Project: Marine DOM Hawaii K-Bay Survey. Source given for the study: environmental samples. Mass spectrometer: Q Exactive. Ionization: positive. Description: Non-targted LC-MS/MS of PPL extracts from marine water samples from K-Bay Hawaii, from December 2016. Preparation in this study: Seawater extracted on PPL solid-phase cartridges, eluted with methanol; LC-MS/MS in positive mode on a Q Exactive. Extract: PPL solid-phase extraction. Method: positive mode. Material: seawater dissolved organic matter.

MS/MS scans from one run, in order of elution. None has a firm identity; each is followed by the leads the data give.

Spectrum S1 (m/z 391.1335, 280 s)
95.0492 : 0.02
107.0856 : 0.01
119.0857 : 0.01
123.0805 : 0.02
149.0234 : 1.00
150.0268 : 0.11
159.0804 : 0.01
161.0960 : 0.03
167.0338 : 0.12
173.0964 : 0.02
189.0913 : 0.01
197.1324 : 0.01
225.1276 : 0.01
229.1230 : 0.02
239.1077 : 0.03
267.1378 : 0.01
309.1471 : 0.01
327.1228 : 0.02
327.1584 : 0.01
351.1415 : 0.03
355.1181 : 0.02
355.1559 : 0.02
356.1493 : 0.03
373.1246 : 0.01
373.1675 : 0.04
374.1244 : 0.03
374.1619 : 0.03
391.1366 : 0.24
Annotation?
Formula candidates: C22H22F3OS+, score 0.10.

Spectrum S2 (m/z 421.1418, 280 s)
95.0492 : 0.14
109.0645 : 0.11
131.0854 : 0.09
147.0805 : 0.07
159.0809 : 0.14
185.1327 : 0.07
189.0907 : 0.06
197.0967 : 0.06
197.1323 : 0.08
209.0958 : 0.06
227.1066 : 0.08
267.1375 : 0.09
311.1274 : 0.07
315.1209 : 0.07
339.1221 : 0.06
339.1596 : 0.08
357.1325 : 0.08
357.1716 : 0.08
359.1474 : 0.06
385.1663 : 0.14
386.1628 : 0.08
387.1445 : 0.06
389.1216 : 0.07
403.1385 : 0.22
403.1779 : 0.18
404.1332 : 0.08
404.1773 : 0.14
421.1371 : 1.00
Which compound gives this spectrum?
Losses from the precursor: HCl to 385.1663. Small ions: 131.0854 C10H11+.

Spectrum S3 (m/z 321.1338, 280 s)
107.0854 : 0.11 [C8H11+]
121.0647 : 0.12 [C8H9O+]
124.0754 : 0.13
131.0855 : 0.12 [C10H11+]
133.1009 : 0.14 [C10H13+]
145.1013 : 0.13 [C11H13+]
151.0752 : 0.12 [C9H11O2+]
157.1014 : 0.14 [C12H13+]
159.1171 : 0.13 [C12H15+]
171.1168 : 0.17 [C13H15+]
175.1120 : 0.08 [C12H15O+]
187.1106 : 0.12 [C13H15O+]
201.0909 : 0.08 [C13H13O2+]
203.1064 : 0.12 [C13H15O2+]
213.1277 : 0.11 [C15H17O+]
215.1070 : 0.18 [C14H15O2+]
229.1228 : 0.19 [C15H17O2+ (C2H4O4 lost)]
247.1328 : 0.11 [C15H19O3+ (C2H2O3 lost)]
257.1177 : 0.17 [C16H17O3+ (CH2O2 + H2O lost)]
257.1534 : 0.14
261.1509 : 0.12
275.1280 : 0.17 [C16H19O4+ (CH2O2 lost)]
285.1487 : 0.18
303.1264 : 0.26
303.1615 : 0.12
304.1196 : 0.19
304.1547 : 0.22
321.1325 : 1.00 [C17H21O6+ precursor]
What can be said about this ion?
C17H21O6+; most likely C17H20O6 as [M+H]+. No structure assigned. Estimated probability 0.81.

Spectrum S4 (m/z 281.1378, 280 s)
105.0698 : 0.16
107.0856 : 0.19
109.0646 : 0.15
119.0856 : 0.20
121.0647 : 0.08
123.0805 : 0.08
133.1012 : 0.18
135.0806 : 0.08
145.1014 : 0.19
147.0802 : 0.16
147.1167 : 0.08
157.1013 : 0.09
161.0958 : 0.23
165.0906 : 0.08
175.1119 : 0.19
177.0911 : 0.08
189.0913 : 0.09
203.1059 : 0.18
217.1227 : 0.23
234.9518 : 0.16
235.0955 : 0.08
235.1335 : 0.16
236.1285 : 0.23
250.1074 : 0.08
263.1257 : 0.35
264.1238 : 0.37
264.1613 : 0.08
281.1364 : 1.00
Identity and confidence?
Reads as calcium adduct ion (CaC12H23N3O2+). Estimated probability 0.51.

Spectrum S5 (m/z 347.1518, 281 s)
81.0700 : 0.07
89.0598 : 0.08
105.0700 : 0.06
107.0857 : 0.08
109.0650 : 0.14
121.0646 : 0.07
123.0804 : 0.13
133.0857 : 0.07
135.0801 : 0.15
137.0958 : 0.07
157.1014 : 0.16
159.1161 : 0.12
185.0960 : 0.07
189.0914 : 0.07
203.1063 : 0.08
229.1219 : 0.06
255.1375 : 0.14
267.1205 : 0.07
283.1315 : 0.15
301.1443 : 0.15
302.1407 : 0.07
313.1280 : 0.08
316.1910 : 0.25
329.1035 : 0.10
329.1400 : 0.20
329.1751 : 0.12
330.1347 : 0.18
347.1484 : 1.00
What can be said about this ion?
Losses from the precursor: H2O to 329.1400. Small ions: 157.1014 C12H13+, 107.0857 C8H11+, 105.0700 C8H9+, 89.0598 C4H9O2+, 81.0700 C6H9+. Possible markers: 89.0598 (polyethylene glycol unit).

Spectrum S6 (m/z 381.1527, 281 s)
107.0856 : 0.22 [C8H11+]
147.0805 : 0.26 [C10H11O+]
187.1122 : 0.24 [C13H15O+]
189.0907 : 0.22 [C12H13O2+]
215.1066 : 0.28 [C14H15O2+]
229.1221 : 0.34 [C15H17O2+]
243.1017 : 0.28 [C15H15O3+]
257.1167 : 0.30 [C16H17O3+]
257.1533 : 0.21 [C17H21O2+]
271.1339 : 0.31 [C17H19O3+]
273.1483 : 0.22 [C17H21O3+]
289.1431 : 0.21 [C17H21O4+ (C2H4O4 lost)]
299.1267 : 0.39 [C18H19O4+ (CH6O4 lost)]
301.1075 : 0.22 [C17H17O5+ (C2H8O3 lost)]
301.1438 : 0.39 [C18H21O4+ (CH4O4 lost)]
317.1384 : 0.31 [C18H21O5+ (CH2O2 + H2O lost)]
319.1542 : 0.38 [C18H23O5+ (CH2O3 lost)]
329.1376 : 0.32
335.1487 : 0.30 [C18H23O6+ (CH2O2 lost)]
345.1339 : 0.34 [C19H21O6+ (2 H2O lost)]
346.1311 : 0.21
347.1127 : 0.29 [C18H19O7+ (CH6O lost)]
347.1497 : 0.41
363.1425 : 0.41 [C19H23O7+ (H2O lost)]
364.1400 : 0.34
365.1195 : 0.32
365.1618 : 0.47
381.1521 : 1.00 [C19H25O8+ precursor]
Best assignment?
Composition C19H25O8+; not identified further. Another ion of the same compound would help confirm this. Estimated probability 0.96.

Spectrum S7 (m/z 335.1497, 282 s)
80.0546 : 0.14
87.0442 : 0.06 [C4H7O2+]
89.0597 : 1.00 [C4H9O2+]
102.0675 : 0.11
119.0856 : 0.06 [C9H11+]
124.0806 : 0.06
133.0860 : 0.57 [C6H13O3+]
155.0988 : 0.08
157.1016 : 0.07 [C12H13+]
171.1169 : 0.06 [C13H15+]
177.1129 : 0.23 [C8H17O4+]
187.1120 : 0.07 [C13H15O+]
201.1274 : 0.06 [C14H17O+]
208.1204 : 0.10
211.1119 : 0.06 [C15H15O+]
229.1222 : 0.07 [C15H17O2+]
243.1379 : 0.07 [C16H19O2+ (C2H4O4 lost)]
257.1183 : 0.06 [C16H17O3+ (C2H6O3 lost)]
271.1335 : 0.10 [C17H19O3+ (CH2O2 + H2O lost)]
273.1487 : 0.06 [C17H21O3+ (CH2O3 lost)]
285.1227 : 0.09
289.1450 : 0.09 [C17H21O4+ (CH2O2 lost)]
290.1412 : 0.06
299.1279 : 0.07 [C18H19O4+ (2 H2O lost)]
303.1337 : 0.11
317.1419 : 0.15
318.1350 : 0.15
335.1483 : 0.53 [C18H23O6+ precursor]
What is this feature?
C18H23O6+; most likely C18H22O6 as [M+H]+. No structure assigned. This scan alone may not settle the call. Estimated probability 0.74.

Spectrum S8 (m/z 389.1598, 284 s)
95.0490 : 0.04 [C6H7O+]
97.0648 : 0.05 [C6H9O+]
107.0857 : 0.05 [C8H11+]
109.0649 : 0.06 [C7H9O+]
139.0755 : 0.05 [C8H11O2+]
145.1008 : 0.06 [C11H13+]
157.1011 : 0.06 [C12H13+]
159.1171 : 0.05 [C12H15+]
163.0754 : 0.05 [C10H11O2+]
173.0960 : 0.05 [C12H13O+]
175.0754 : 0.05 [C11H11O2+]
177.0909 : 0.10 [C11H13O2+]
217.1228 : 0.05 [C14H17O2+]
231.1012 : 0.05 [C14H15O3+]
291.1222 : 0.11 [C16H19O5+ (C5H6O2 lost)]
309.1327 : 0.06 [C16H21O6+ (C5H4O lost)]
325.1435 : 0.06 [C20H21O4+ (CH2O2 + H2O lost)]
327.1579 : 0.05 [C20H23O4+ (CH2O3 lost)]
337.1278 : 0.10 [C17H21O7+ (C4H4 lost)]
343.1542 : 0.05 [C20H23O5+ (CH2O2 lost)]
344.1530 : 0.08
349.1258 : 0.09 [C18H21O7+ (C3H4 lost)]
354.1303 : 0.06
355.1389 : 0.14
371.1494 : 0.19 [C21H23O6+ (H2O lost)]
372.1458 : 0.05
372.1850 : 0.04
389.1584 : 1.00 [C21H25O7+ precursor]
Best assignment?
C21H25O7+; most likely C21H24O7 as [M+H]+. No structure assigned. Estimated probability 0.78.

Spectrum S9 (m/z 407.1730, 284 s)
95.0492 : 0.13 [C6H7O+]
107.0852 : 0.13 [C8H11+]
147.0800 : 0.11 [C10H11O+]
157.1010 : 0.14 [C12H13+]
173.0961 : 0.13 [C12H13O+]
209.1319 : 0.08 [C16H17+]
225.1273 : 0.15 [C16H17O+]
227.1067 : 0.14 [C15H15O2+]
241.1219 : 0.17 [C16H17O2+]
255.1007 : 0.14 [C16H15O3+]
283.1314 : 0.12 [C18H19O3+]
299.1641 : 0.13 [C19H23O3+]
301.1428 : 0.15 [C18H21O4+]
325.1443 : 0.13 [C20H21O4+ (CH6O4 lost)]
327.1229 : 0.16 [C19H19O5+ (C2H8O3 lost)]
329.1387 : 0.19 [C19H21O5+ (C2H6O3 lost)]
343.1174 : 0.12 [C19H19O6+ (C2H8O2 lost)]
343.1546 : 0.13 [C20H23O5+ (CH2O2 + H2O lost)]
345.1707 : 0.15 [C20H25O5+ (CH2O3 lost)]
361.1292 : 0.13 [C19H21O7+ (C2H6O lost)]
371.1102 : 0.14
371.1512 : 0.14 [C21H23O6+ (2 H2O lost)]
373.1273 : 0.22 [C20H21O7+ (CH6O lost)]
389.1205 : 0.15
389.1600 : 0.19 [C21H25O7+ (H2O lost)]
390.1561 : 0.27
391.1389 : 0.17 [C20H23O8+ (CH4 lost)]
407.1687 : 1.00 [C21H27O8+ precursor]
Best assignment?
Tentative composition C21H27O8+. This scan alone may not settle the call. Estimated probability 0.63.

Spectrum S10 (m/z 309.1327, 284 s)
97.0649 : 0.15 [C6H9O+]
124.0755 : 0.17
145.1010 : 0.13 [C11H13+]
147.0806 : 0.14 [C10H11O+]
159.1166 : 0.14 [C12H15+]
161.0964 : 0.13 [C11H13O+]
163.0752 : 0.14 [C10H11O2+]
173.0961 : 0.14 [C12H13O+]
175.0750 : 0.14 [C11H11O2+]
175.1116 : 0.15 [C12H15O+]
185.0965 : 0.13 [C13H13O+]
189.0908 : 0.22 [C12H13O2+]
201.1279 : 0.13 [C14H17O+]
203.1070 : 0.19 [C13H15O2+]
217.1231 : 0.20 [C14H17O2+ (C2H4O4 lost)]
227.1063 : 0.14 [C15H15O2+ (CH6O4 lost)]
231.1017 : 0.14 [C14H15O3+ (C2H6O3 lost)]
245.1172 : 0.19 [C15H17O3+ (CH2O2 + H2O lost)]
247.1330 : 0.15 [C15H19O3+ (CH2O3 lost)]
263.1260 : 0.23 [C15H19O4+ (CH2O2 lost)]
264.1233 : 0.25
273.1130 : 0.13 [C16H17O4+ (2 H2O lost)]
286.9319 : 0.27
291.1235 : 0.31 [C16H19O5+ (H2O lost)]
291.1599 : 0.13
292.1188 : 0.25
292.1560 : 0.18
309.1312 : 1.00 [C16H21O6+ precursor]
Best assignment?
C16H21O6+; most likely C16H20O6 as [M+H]+. No structure assigned. Estimated probability 0.84.

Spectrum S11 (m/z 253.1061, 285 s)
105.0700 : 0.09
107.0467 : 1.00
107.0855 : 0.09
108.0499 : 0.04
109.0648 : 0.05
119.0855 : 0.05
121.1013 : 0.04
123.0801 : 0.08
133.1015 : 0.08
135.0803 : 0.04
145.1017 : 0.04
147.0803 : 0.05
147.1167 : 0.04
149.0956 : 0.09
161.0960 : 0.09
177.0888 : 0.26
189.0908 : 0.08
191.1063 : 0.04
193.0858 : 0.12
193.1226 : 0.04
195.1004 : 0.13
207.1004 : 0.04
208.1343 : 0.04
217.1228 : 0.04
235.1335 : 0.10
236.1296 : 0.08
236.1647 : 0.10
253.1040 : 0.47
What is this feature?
Formula candidates: C7H18N4O4P+, score 0.30. Losses from the precursor: C2H4O2 to 193.0858. Small ions: 133.1015 C10H13+, 107.0855 C8H11+, 105.0700 C8H9+.

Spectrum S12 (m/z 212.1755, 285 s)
81.0701 : 0.01
88.0756 : 0.02
93.0700 : 0.02
107.0857 : 0.03
109.1009 : 0.02
110.0964 : 0.01
129.0476 : 0.02
135.0804 : 0.04
145.0429 : 0.03
149.0966 : 0.01
152.1434 : 0.39 [C10H18N+ (CH4N2O lost)]
153.0546 : 0.01
153.0907 : 0.02
153.1468 : 0.05
170.1540 : 1.00 [C10H20NO+ (CH2N2 lost)]
171.1576 : 0.15
195.1016 : 0.01
195.1316 : 0.02
212.1758 : 0.82 [C11H22N3O+ precursor]
What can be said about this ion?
Tentative composition C11H22N3O+. This scan alone may not settle the call. Estimated probability 0.74.

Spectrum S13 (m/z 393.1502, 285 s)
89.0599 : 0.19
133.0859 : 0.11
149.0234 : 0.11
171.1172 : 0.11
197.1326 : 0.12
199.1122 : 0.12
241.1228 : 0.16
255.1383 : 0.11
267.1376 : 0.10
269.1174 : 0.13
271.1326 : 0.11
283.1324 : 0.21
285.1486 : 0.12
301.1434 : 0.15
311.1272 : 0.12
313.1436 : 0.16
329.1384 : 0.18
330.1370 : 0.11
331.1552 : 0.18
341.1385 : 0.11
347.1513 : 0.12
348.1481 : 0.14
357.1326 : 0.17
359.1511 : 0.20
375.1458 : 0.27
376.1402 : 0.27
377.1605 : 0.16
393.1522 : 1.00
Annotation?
Small ions: 171.1172 C13H15+, 89.0599 C4H9O2+. Possible markers: 89.0599 (polyethylene glycol unit).

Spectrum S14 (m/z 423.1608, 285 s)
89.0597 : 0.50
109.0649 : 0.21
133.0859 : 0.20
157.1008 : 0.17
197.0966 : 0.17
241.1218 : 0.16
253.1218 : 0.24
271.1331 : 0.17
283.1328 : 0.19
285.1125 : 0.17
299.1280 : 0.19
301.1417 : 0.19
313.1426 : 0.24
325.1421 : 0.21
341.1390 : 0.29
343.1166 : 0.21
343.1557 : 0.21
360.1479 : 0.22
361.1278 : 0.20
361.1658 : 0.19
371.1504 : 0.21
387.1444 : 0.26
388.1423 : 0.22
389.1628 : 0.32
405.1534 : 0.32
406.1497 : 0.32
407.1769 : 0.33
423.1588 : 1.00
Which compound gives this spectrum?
Small ions: 157.1008 C12H13+, 89.0597 C4H9O2+. Possible markers: 89.0597 (polyethylene glycol unit).

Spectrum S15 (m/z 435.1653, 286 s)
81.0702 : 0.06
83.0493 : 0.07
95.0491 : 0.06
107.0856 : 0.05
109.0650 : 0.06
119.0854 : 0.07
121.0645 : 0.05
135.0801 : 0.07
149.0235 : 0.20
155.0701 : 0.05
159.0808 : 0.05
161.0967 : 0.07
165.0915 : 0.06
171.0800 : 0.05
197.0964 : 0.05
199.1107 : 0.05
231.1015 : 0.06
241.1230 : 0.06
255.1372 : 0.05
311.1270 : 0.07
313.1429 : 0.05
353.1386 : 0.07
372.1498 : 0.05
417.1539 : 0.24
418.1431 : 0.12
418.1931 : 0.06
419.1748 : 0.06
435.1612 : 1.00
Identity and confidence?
Losses from the precursor: H2O to 417.1539. Small ions: 119.0854 C9H11+, 107.0856 C8H11+, 81.0702 C6H9+.

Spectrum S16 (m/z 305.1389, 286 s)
95.0856 : 0.07 [C7H11+]
97.0645 : 0.06 [C6H9O+]
109.0649 : 0.08 [C7H9O+]
119.0855 : 0.07 [C9H11+]
133.1010 : 0.06 [C10H13+]
135.0805 : 0.06 [C9H11O+]
136.0759 : 0.06
143.0860 : 0.05 [C11H11+]
145.1017 : 0.12 [C11H13+]
161.0963 : 0.08 [C11H13O+]
164.0705 : 0.05
171.1170 : 0.20 [C13H15+]
173.1323 : 0.07 [C13H17+]
179.1067 : 0.05 [C11H15O2+]
185.1324 : 0.06 [C14H17+]
189.1266 : 0.06 [C13H17O+]
199.1121 : 0.17 [C14H15O+]
213.1273 : 0.07 [C15H17O+ (C2H4O4 lost)]
217.1211 : 0.06 [C14H17O2+ (C3H4O3 lost)]
241.1228 : 0.06 [C16H17O2+ (CH2O2 + H2O lost)]
259.1337 : 0.17 [C16H19O3+ (CH2O2 lost)]
260.1321 : 0.07
269.1544 : 0.05
287.1027 : 0.10
287.1316 : 0.15
287.1662 : 0.07
288.1230 : 0.21
305.1384 : 1.00 [C17H21O5+ precursor]
What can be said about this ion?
Tentative composition C17H21O5+. Estimated probability 0.81.

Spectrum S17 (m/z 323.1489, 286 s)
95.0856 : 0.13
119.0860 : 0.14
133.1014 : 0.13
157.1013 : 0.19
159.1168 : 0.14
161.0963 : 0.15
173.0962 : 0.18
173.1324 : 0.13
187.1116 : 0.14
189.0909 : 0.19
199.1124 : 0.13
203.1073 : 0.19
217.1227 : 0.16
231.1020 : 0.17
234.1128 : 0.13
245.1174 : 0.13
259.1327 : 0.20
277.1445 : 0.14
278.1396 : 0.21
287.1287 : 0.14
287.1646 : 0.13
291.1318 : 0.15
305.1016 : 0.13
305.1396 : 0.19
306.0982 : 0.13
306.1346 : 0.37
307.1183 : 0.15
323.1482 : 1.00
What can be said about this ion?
Reads as calcium adduct ion (CaC14H28O4Na+). Estimated probability 0.58.

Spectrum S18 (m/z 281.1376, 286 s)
95.0494 : 0.12 [C6H7O+]
99.0439 : 0.08 [C5H7O2+]
105.0700 : 0.15 [C8H9+]
109.0652 : 0.12 [C7H9O+]
119.0859 : 0.13 [C9H11+]
131.0855 : 0.08 [C10H11+]
133.1013 : 0.08 [C10H13+]
145.1010 : 0.14 [C11H13+]
147.0801 : 0.08 [C10H11O+]
147.1167 : 0.17 [C11H15+]
151.0754 : 0.07 [C9H11O2+]
157.1012 : 0.14 [C12H13+]
161.0962 : 0.08 [C11H13O+]
175.1118 : 0.21 [C12H15O+]
189.0902 : 0.07 [C12H13O2+ (C3H8O3 lost)]
189.1280 : 0.08 [C13H17O+ (C2H4O4 lost)]
203.1063 : 0.07 [C13H15O2+ (C2H6O3 lost)]
217.1231 : 0.21 [C14H17O2+ (CH2O2 + H2O lost)]
221.1172 : 0.16 [C13H17O3+ (C2H4O2 lost)]
234.9521 : 0.08
235.1326 : 0.14 [C14H19O3+ (CH2O2 lost)]
236.1277 : 0.24
245.1169 : 0.12 [C15H17O3+ (2 H2O lost)]
257.9678 : 0.08
263.1254 : 0.29
264.1255 : 0.22
264.1611 : 0.07
281.1366 : 1.00 [C15H21O5+ precursor]
What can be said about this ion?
C15H21O5+; most likely C15H20O5 as [M+H]+. No structure assigned. Estimated probability 0.83.

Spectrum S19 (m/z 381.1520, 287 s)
89.0599 : 0.21 [C4H9O2+]
157.1013 : 0.28 [C12H13+]
171.1169 : 0.24 [C13H15+]
229.1225 : 0.22 [C15H17O2+]
243.1015 : 0.22 [C15H15O3+]
243.1375 : 0.24 [C16H19O2+]
257.1172 : 0.21 [C16H17O3+]
271.1323 : 0.32 [C17H19O3+]
273.1112 : 0.20 [C16H17O4+]
275.1277 : 0.22 [C16H19O4+]
283.1329 : 0.21 [C18H19O3+ (CH6O5 lost)]
289.1426 : 0.21 [C17H21O4+ (C2H4O4 lost)]
299.1277 : 0.29 [C18H19O4+ (CH6O4 lost)]
301.1430 : 0.41 [C18H21O4+ (CH4O4 lost)]
317.1388 : 0.36 [C18H21O5+ (CH2O2 + H2O lost)]
318.1380 : 0.20
319.1549 : 0.31 [C18H23O5+ (CH2O3 lost)]
329.1372 : 0.34
335.1496 : 0.26 [C18H23O6+ (CH2O2 lost)]
345.1342 : 0.27 [C19H21O6+ (2 H2O lost)]
347.1124 : 0.25 [C18H19O7+ (CH6O lost)]
347.1490 : 0.39
363.1426 : 0.45 [C19H23O7+ (H2O lost)]
363.1812 : 0.22
364.1410 : 0.31
365.1224 : 0.25 [C18H21O8+ (CH4 lost)]
365.1616 : 0.45
381.1517 : 1.00 [C19H25O8+ precursor]
Identity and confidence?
Tentative composition C19H25O8+. Another ion of the same compound would help confirm this. Estimated probability 0.82.
